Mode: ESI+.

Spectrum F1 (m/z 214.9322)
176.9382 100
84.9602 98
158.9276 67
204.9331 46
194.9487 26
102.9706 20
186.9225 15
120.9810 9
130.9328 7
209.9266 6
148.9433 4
Likely inorganic or metal-containing ion. Observed at 47 s.

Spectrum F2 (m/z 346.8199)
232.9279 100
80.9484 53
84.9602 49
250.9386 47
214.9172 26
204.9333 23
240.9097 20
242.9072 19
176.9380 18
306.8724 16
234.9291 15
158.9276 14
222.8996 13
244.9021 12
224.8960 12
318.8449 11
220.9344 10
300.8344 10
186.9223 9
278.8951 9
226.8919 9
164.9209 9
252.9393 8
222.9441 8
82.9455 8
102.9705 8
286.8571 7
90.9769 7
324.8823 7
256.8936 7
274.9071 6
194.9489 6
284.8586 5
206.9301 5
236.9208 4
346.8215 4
Likely inorganic or metal-containing ion. Observed at 49 s.

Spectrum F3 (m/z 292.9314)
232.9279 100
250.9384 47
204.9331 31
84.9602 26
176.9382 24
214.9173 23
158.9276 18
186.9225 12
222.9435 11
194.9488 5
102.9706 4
Likely inorganic or metal-containing ion. Observed at 53 s.

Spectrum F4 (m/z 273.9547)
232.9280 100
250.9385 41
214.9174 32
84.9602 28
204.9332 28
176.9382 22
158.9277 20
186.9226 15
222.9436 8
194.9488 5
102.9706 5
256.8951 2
Likely inorganic or metal-containing ion. Observed at 54 s.

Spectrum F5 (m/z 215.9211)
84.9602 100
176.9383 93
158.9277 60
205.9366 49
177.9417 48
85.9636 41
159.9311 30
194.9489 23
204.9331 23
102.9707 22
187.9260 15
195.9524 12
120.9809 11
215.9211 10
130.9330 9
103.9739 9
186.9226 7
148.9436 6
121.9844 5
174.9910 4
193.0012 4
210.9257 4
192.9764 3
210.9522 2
Likely inorganic or metal-containing ion. Observed at 54 s.

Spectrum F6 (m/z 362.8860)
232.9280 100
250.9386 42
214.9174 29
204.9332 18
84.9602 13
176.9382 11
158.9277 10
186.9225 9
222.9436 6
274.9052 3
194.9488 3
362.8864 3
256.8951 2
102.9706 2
Likely inorganic or metal-containing ion. Observed at 55 s.

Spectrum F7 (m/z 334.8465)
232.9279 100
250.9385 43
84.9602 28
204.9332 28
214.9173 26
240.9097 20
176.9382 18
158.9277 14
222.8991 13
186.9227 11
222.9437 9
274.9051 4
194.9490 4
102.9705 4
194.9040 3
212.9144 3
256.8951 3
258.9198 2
Likely inorganic or metal-containing ion. Observed at 55 s.

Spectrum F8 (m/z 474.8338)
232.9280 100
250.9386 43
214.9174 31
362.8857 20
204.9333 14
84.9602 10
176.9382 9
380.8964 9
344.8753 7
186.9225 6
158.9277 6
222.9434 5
Likely inorganic or metal-containing ion. Observed at 56 s.

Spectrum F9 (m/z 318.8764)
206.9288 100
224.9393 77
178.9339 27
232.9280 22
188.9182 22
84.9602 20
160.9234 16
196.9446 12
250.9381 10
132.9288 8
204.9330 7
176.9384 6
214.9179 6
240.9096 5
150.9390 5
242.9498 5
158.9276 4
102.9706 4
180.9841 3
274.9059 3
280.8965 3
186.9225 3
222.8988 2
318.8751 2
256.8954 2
Likely inorganic or metal-containing ion. Observed at 57 s.

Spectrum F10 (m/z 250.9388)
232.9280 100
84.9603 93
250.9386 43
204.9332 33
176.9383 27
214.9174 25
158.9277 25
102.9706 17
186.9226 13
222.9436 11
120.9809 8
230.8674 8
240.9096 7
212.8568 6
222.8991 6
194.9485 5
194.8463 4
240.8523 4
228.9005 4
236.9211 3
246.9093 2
Likely inorganic or metal-containing ion. Observed at 58 s.

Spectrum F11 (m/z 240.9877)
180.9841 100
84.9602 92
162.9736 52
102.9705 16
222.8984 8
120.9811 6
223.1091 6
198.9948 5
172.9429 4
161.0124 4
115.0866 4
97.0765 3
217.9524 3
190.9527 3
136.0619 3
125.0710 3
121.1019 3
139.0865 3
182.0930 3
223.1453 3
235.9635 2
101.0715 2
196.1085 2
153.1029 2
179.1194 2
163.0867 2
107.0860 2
Likely inorganic or metal-containing ion. Observed at 66 s.

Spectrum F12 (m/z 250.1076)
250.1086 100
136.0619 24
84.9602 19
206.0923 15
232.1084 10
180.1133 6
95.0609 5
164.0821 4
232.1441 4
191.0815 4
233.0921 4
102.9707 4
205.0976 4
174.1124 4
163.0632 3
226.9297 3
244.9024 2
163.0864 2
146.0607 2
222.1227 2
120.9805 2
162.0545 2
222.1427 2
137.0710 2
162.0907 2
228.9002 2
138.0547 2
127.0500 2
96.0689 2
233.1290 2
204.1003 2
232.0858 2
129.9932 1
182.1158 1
By mass alone: 136.0619 C5H6N5+, 127.0500 C5H7N2O2+, 95.0609 C5H7N2+. Possible markers: 136.0619 (protonated adenine). Observed at 66 s.

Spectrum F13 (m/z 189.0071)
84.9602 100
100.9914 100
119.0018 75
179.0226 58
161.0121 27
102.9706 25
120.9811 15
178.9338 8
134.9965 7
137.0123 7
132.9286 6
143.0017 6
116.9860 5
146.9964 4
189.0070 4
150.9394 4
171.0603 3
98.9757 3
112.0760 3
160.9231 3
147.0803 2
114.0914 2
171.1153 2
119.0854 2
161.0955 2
Probably not a sample metabolite as such: calcium adduct ion, CaC5H9O5+. Observed at 71 s.

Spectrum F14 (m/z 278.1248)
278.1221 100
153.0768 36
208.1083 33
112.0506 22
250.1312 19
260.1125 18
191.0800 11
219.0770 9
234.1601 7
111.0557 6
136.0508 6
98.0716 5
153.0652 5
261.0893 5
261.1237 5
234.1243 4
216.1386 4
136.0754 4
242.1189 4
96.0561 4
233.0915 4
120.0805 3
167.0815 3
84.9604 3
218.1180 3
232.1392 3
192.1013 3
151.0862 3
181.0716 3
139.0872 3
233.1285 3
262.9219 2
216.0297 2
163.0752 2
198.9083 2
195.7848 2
Neutral losses: CO to 250.1312. Ranked ion formulas (unconfirmed): C12H16N5O3+, score 0.84. The first would be C12H15N5O3 as [M+H]+. Assuming C12H16N5O3+: fragments: 250.1312 C11H16N5O2+, 219.0770 C11H11N2O3+, 208.1083 C10H14N3O2+, 181.0716 C7H9N4O2+, 167.0815 C8H11N2O2+, 153.0768 C6H9N4O+, 153.0652 C7H9N2O2+, 151.0862 C8H11N2O+, 139.0872 C7H11N2O+, 136.0754 C8H10NO+, 136.0508 C6H6N3O+, 120.0805 C8H10N+, 112.0506 C4H6N3O+, 111.0557 C5H7N2O+, 98.0716 C4H8N3+, 96.0561 C4H6N3+. Observed at 75 s.

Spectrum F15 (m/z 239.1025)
239.1026 100 (C11H15N2O4+ (precursor))
211.1075 11 (C10H15N2O3+ loss of CO)
221.1298 3
153.0661 3 (C7H9N2O2+ loss of C4H6O2)
193.0985 2
221.0937 2
84.9601 2
151.1232 1 (C9H15N2+ loss of C2O4)
133.1012 1
195.1135 1 (C10H15N2O2+ loss of CO2)
107.0857 1 (C8H11+ loss of C3H4N2O4)
167.0814 1 (C8H11N2O2+ loss of C3H4O2)
179.1061 1
194.0810 1 (C10H12NO3+ loss of CH3NO)
89.0605 1 (C4H9O2+ loss of C7H6N2O2)
228.9003 1
193.1348 1
109.0651 1 (C7H9O+ loss of C4H6N2O3)
149.1080 1 (C9H13N2+ loss of C2H2O4)
151.0862 1 (C8H11N2O+ loss of C3H4O3)
179.0823 1 (C9H11N2O2+ loss of C2H4O2)
83.0612 1 (C4H7N2+ loss of C7H8O4)
117.9605 1
150.0918 1 (C9H12NO+ loss of C2H3NO3)
165.0901 1
108.0812 1 (C7H10N+ loss of C4H5NO4)
124.0756 1 (C7H10NO+ loss of C4H5NO3)
81.0706 1 (C6H9+ loss of C5H6N2O4)
177.1021 1 (C10H13N2O+ loss of CH2O3)
127.0869 1 (C6H11N2O+ loss of C5H4O3)
83.0496 1 (C5H7O+ loss of C6H8N2O3)
181.0972 1 (C9H13N2O2+ loss of C2H2O2)
137.0962 1 (C9H13O+ loss of C2H2N2O3)
193.1198 1
135.0810 1
121.1014 1 (C9H13+ loss of C2H2N2O4)
Ion formula probably C11H15N2O4+. Observed at 80 s.

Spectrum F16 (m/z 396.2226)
396.2233 100 (C17H34NO9+ (precursor))
83.0497 63 (C5H7O+)
99.0446 12 (C5H7O2+)
115.0758 9 (C6H11O2+)
131.0706 6 (C6H11O3+)
111.0443 5 (C6H7O2+)
127.0390 4 (C6H7O3+)
85.0290 4 (C4H5O2+)
378.1155 3
232.0655 3
250.9025 3
85.0656 3 (C5H9O+)
145.0498 3 (C6H9O4+)
113.0593 3 (C6H9O2+)
117.0551 3 (C5H9O3+)
89.0537 2
386.7749 2
387.1891 2
Ion formula probably C17H34NO9+. Observed at 120 s.

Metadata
Source given for the study: environmental samples
Acquired on: Q Exactive
Preparation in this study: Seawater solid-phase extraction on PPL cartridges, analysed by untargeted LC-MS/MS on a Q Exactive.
Extract: PPL solid-phase extraction
Material: coastal sea water DOM
Title: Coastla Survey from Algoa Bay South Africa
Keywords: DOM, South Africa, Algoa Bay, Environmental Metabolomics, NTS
